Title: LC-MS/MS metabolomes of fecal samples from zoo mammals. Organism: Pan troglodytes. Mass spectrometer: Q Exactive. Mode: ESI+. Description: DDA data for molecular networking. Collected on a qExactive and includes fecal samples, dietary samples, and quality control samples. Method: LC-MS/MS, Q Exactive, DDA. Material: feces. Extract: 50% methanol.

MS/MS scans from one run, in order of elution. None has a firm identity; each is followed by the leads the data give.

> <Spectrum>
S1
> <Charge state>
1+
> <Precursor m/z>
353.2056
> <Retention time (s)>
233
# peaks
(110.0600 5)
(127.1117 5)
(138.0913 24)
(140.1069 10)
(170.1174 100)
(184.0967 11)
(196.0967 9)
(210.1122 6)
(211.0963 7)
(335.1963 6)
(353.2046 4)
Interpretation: Best ion formula, uncertain: C18H29N2O5+. A better scan would help confirm this.

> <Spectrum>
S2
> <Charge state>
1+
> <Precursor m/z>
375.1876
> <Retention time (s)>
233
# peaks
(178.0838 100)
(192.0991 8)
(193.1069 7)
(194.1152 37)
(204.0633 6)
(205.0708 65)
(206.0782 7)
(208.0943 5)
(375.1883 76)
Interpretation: Best ion formula, uncertain: C18H28N2NaO5+.

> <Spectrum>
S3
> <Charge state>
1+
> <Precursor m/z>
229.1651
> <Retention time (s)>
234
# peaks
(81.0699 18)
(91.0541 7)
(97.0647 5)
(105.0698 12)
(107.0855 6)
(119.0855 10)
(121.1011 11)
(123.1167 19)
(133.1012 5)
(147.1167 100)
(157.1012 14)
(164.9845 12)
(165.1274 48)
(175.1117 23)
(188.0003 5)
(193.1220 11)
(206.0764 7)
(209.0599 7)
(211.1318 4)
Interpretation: The ion is C10H21N4O2+. A better scan would help confirm this.

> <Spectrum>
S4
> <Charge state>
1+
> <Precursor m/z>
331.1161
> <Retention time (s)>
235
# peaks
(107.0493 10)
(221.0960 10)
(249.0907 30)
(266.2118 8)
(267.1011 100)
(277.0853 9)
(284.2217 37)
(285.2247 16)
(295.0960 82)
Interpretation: Main product ions: 295.0960 C18H15O4+, 277.0853 C18H13O3+, 267.1011 C17H15O3+, 249.0907 C17H13O2+, 221.0960 C16H13O+, 107.0493 C7H7O+. Likely formula C18H18O6 ([M+H]+, ion C18H19O6+).
Ranked candidates for C18H18O6 [M+H]+: O=C(O)C(Cc1cccc(O)c1)C(Cc1cccc(O)c1)C(=O)O (in silico): 6%; 2,2-bis[(2-hydroxyphenyl)methyl]butanedioic acid, O=C(O)CC(Cc1ccccc1O)(Cc1ccccc1O)C(=O)O: 5%; 2,2-bis(2-hydroxyphenyl)hexanedioic acid, O=C(O)CCCC(C(=O)O)(c1ccccc1O)c1ccccc1O: 3%; something else: 86%

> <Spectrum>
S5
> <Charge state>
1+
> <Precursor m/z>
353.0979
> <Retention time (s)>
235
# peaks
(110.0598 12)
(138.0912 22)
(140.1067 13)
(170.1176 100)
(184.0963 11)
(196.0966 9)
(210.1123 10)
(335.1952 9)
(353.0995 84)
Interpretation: Best ion formula, uncertain: C18H18NaO6+. A better scan would help confirm this. Much of the strong signal is not assigned to this ion.

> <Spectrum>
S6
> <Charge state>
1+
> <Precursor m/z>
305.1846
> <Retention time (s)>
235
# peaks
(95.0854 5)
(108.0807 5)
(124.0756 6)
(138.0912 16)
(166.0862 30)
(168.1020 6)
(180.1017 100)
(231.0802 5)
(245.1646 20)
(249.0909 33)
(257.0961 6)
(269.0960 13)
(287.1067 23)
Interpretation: The ion is C17H25N2O3+. A better scan would help confirm this.

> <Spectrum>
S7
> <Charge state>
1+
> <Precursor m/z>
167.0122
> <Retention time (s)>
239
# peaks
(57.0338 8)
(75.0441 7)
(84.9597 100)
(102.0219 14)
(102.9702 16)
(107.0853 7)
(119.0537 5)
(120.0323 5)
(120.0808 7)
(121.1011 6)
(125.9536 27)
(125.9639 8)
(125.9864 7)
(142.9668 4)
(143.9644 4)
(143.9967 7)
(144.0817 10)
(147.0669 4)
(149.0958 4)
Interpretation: Reads as calcium adduct ion (CaC5H7N2O2+).

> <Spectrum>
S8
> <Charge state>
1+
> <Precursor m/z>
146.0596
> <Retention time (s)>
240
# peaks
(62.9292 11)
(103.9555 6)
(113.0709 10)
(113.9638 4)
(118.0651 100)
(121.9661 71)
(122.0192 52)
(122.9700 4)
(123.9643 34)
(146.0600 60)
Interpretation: The ion is C9H8NO+. Much of the strong signal is not assigned to this ion.

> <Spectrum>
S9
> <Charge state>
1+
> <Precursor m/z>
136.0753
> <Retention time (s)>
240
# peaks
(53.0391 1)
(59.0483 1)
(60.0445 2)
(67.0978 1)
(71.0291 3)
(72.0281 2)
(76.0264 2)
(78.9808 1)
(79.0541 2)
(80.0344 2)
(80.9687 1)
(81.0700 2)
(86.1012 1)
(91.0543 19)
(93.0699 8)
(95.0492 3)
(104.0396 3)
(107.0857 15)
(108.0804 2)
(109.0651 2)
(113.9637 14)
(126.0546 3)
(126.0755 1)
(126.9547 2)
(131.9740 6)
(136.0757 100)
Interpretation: Fragments: 95.0492 C6H7O+, 93.0699 C7H9+, 91.0543 C7H7+, 60.0445 C2H6NO+. The ion is C8H10NO+.

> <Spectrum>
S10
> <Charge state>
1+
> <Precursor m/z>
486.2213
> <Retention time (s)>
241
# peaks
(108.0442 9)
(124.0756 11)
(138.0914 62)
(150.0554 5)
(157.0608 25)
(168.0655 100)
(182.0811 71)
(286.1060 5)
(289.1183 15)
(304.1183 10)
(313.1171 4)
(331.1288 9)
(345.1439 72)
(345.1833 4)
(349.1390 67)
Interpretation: Ranked ion formulas (unconfirmed): C25H32N3O7+ (score 0.40, explains 93%). Fragments with one fitting formula: 168.0655 C8H10NO3+, 157.0608 C6H9N2O3+, 138.0914 C8H12NO+.

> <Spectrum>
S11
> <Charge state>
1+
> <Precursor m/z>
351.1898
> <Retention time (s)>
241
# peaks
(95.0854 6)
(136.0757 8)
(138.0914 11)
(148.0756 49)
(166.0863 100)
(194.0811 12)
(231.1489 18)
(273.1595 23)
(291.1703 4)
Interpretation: Assigned ions: 273.1595 C16H21N2O2+, 166.0863 C9H12NO2+, 148.0756 C9H10NO+. Best ion formula, uncertain: C18H27N2O5+.

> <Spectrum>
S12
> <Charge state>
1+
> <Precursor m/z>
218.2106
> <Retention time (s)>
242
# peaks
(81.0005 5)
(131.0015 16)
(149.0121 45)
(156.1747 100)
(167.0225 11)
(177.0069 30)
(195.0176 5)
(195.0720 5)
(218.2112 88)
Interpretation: Likely formula C12H27NO2 ([M+H]+, ion C12H28NO2+).

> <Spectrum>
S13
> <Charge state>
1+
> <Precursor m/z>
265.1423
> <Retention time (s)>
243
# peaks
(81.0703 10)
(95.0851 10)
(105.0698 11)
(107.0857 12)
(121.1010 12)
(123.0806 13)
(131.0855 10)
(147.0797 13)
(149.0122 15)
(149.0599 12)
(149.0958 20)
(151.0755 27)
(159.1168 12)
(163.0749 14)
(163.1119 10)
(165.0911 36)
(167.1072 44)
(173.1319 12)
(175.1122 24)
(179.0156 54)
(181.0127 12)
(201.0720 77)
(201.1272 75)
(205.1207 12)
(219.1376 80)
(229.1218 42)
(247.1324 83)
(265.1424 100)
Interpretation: Tentatively CC(C(=O)O)=C1CCC2(C)CCC(=O)C(C)C2C1=O or a related isomer (C15H20O4, [M+H]+).
Ranked candidates for C15H20O4 [M+H]+: CC(C(=O)O)=C1CCC2(C)CCC(=O)C(C)C2C1=O: 25%; Stereumone A, CC1C2=C(CCO2)C2OC13C(=O)CC(C)(C)C(O)C23: 3%; something else: 72%

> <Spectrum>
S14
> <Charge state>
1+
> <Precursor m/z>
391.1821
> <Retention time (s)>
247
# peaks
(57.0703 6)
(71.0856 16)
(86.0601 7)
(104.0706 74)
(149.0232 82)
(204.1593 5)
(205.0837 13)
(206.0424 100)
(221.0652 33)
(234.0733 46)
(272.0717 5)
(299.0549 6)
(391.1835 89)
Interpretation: Ranked ion formulas (unconfirmed): C18H28N2NaO6+ (score 0.09, explains 86%). Fragments with one fitting formula: 104.0706 C4H10NO2+, 86.0601 C4H8NO+, 71.0856 C5H11+.

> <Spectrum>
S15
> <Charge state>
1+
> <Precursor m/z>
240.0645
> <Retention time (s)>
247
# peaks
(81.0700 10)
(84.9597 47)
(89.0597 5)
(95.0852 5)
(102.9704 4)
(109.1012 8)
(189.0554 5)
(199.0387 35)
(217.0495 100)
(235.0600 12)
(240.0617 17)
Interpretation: Reads as calcium adduct ion (CaC8H14N3O3+).

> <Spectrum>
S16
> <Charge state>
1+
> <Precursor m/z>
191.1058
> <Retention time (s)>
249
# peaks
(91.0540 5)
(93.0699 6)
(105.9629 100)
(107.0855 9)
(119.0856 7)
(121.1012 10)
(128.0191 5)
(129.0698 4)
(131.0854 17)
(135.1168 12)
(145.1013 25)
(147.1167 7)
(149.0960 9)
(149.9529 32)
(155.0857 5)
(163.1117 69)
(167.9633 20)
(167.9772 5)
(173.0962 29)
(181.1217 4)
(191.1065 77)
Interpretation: The ion is C12H15O2+.
Ranked candidates: Ligustilide, CCCC=C1OC(=O)C2=C1CCC=C2 as [M+H]+: 7%; O=C1CC2CCC(=O)C2CC=CCCO1 as [M+H-H2O]+: 5%; O=C1CCC23CC(=O)OC2CCCC3C1 as [M+H-H2O]+: 3%; something else: 85%

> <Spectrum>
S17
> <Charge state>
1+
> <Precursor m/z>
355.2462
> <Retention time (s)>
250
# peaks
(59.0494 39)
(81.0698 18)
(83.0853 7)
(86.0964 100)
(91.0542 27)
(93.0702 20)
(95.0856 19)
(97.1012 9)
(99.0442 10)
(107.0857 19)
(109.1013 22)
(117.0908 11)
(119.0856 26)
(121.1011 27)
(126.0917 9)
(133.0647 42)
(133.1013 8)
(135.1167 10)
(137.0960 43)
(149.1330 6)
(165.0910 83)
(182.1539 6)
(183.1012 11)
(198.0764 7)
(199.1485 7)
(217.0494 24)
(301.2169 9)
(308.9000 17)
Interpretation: Fragments with one fitting formula: 137.0960 C9H13O+, 86.0964 C5H12N+, 59.0494 C3H7O+. Possible markers: 86.0964 (leucine or isoleucine immonium).

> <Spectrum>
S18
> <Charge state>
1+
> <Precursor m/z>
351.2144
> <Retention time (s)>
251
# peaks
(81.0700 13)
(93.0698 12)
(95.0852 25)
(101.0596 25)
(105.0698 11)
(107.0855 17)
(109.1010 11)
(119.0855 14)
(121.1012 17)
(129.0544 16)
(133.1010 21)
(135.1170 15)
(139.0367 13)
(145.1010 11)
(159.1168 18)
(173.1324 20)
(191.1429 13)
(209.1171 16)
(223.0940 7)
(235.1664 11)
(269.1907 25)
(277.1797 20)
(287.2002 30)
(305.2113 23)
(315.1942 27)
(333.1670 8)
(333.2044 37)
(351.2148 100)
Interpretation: Main product ions: 315.1942 C20H27O3+, 287.2002 C19H27O2+. The ion is C20H31O5+.

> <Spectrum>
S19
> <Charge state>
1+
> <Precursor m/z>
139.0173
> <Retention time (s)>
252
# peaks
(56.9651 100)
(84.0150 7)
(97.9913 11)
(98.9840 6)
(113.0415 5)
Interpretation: Reads as calcium adduct ion (CaC4H7N2O+).
